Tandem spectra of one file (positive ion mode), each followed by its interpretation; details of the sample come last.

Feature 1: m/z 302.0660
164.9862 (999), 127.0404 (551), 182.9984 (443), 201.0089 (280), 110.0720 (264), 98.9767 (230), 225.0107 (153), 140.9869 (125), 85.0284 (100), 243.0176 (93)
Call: Fragments with one fitting formula: 127.0404 C6H7O3+, 85.0284 C4H5O2+. No formula scored well. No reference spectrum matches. RT 2.6 min.

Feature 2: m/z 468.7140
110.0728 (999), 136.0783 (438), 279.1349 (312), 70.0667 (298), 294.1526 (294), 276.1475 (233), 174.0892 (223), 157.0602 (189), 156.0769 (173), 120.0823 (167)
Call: Fragments with one fitting formula: 120.0823 C8H10N+, 70.0667 C4H8N+. No formula scored well. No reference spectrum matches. RT 2.8 min.

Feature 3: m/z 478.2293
187.1075 (999), 120.0818 (629, C8H10N+), 334.1812 (132), 116.0704 (122, C5H10NO2+), 317.1660 (114, C21H21N2O+), 103.0575 (95), 110.0742 (82), 210.0823 (79), 181.0507 (76, C9H9O4+), 167.0784 (73)
Call: Tentative composition C22H32N5O7+. RT 2.7 min.
Chance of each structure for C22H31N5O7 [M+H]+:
  0.11 CC(NC(=O)C1CCCN1C(=O)C(CO)NC(=O)CNC(=O)C(N)Cc1ccccc1)C(=O)O (in silico)
  0.89 not listed

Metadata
Organism: Mus musculus
Mass spectrometer: maXis
Method: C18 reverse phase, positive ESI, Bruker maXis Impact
Health: healthy
Extract: 50% methanol
Material: feces
Treatment: Salmonella infection
Time: day 0
Sex: female
Study: SEED - Mouse Fecal Samples
Keywords: mouse, fecal, CMI, SEED
